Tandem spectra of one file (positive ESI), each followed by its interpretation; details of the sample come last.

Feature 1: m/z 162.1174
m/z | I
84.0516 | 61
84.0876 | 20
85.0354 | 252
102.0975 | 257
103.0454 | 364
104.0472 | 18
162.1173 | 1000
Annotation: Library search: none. No confident formula. Mass differences fit C3H9N to 103.0454, C2H4O2 to 102.0975. tR 18 s.

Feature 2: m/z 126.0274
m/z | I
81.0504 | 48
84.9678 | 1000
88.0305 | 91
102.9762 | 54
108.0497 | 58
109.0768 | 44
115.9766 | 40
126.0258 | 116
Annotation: Reads as inorganic or metal-containing ion. This scan alone may not settle the call. Confidence 0.78. tR 32 s.

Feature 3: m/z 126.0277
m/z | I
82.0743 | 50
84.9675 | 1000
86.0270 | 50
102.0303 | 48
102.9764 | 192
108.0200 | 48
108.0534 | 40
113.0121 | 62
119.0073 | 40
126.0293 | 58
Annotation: Reads as inorganic or metal-containing ion. Confidence 0.80. tR 33 s.

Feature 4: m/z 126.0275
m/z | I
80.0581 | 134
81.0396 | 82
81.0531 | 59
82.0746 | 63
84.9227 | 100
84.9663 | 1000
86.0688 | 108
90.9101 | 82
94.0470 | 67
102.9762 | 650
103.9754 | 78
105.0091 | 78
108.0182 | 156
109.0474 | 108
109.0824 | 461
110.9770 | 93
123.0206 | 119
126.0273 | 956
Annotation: Reads as inorganic or metal-containing ion. This scan alone may not settle the call. Confidence 0.76. tR 25 s.

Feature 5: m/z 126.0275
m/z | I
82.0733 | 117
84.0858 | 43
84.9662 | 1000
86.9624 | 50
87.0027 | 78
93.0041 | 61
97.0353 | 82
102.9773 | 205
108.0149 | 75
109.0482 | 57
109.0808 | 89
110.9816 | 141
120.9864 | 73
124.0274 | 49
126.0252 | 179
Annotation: Reads as inorganic or metal-containing ion. This scan alone may not settle the call. Confidence 0.78. tR 34 s.

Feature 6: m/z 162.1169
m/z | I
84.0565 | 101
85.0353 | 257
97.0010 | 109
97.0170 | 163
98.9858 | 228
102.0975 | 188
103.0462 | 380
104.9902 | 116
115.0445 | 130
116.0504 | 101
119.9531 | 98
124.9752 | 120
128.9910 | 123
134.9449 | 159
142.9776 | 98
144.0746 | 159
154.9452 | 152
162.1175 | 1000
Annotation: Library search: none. No confident formula. Mass differences fit C2H4O2 to 102.0975. tR 36 s.

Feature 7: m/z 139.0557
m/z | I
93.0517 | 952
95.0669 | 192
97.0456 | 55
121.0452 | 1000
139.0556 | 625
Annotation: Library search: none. No confident formula. Mass differences fit H2O to 121.0452, CO2 to 95.0669, CH2O2 to 93.0517. tR 17 s.

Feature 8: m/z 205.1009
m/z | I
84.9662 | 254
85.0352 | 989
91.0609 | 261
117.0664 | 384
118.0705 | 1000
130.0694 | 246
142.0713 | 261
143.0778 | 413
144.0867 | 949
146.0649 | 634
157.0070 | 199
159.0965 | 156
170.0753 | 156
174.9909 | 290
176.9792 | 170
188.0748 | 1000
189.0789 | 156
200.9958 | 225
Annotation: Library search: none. No confident formula. Mass differences fit NH3 to 188.0748, CH2O2 to 159.0965, C2H5NO2 to 130.0694. tR 39 s.

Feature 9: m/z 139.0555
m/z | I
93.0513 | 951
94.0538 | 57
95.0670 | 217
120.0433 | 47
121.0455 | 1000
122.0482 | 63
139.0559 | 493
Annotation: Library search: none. No confident formula. Mass differences fit H2O to 121.0455, CO2 to 95.0670, CH2O2 to 93.0513. tR 22 s.

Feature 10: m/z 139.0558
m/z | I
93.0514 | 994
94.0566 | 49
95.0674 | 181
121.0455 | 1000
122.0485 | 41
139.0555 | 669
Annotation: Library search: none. No confident formula. Mass differences fit H2O to 121.0455, CO2 to 95.0674, CH2O2 to 93.0514. tR 18 s.

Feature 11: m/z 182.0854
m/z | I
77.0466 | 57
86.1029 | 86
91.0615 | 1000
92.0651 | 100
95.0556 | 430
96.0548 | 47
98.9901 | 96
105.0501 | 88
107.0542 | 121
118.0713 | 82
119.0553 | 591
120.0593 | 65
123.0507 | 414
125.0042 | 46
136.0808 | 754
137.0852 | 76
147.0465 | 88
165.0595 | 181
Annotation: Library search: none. No confident formula. Mass differences fit NH3 to 165.0595, CH2O2 to 136.0808, C2H5NO2 to 107.0542. tR 22 s.

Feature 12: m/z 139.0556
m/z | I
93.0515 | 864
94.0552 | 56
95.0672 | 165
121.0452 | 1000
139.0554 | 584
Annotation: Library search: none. No confident formula. Mass differences fit H2O to 121.0452, CO2 to 95.0672, CH2O2 to 93.0515. tR 21 s.

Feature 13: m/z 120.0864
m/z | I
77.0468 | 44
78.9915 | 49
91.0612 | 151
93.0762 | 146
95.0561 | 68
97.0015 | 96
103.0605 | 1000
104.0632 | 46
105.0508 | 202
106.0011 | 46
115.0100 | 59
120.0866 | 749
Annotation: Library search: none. No confident formula. Mass differences fit NH3 to 103.0605, HCN to 93.0762. tR 40 s.

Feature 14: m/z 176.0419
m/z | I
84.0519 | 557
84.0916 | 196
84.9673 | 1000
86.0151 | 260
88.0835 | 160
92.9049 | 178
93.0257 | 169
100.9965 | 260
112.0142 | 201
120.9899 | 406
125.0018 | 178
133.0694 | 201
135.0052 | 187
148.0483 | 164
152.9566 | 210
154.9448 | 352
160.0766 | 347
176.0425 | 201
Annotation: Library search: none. No confident formula. Mass differences fit CO to 148.0483. tR 30 s.

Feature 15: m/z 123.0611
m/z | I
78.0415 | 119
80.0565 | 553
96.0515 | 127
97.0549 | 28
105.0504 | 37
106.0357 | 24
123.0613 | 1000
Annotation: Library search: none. No confident formula. Mass differences fit HCN to 96.0515, HNCO to 80.0565. tR 30 s.

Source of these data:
Species: Mus musculus
Acquired on: impact
Study design: Mouse ears were infected intradermally with Leishmania major or left uninfected, and tissue from the lesion center and the surrounding edge was collected 8 weeks later. The study asks how infection changes host tissue metabolite profiles, mainly glycerophosphocholines.
Sample: extract: aqueous (50% methanol); material: ear tissue, lesion site or matched center; treatment: Leishmania major infection; time: 8 weeks post-infection
Dataset: Leishmania major ear infection Apr 2017
Tags: cutaneous leishmaniasis, ear
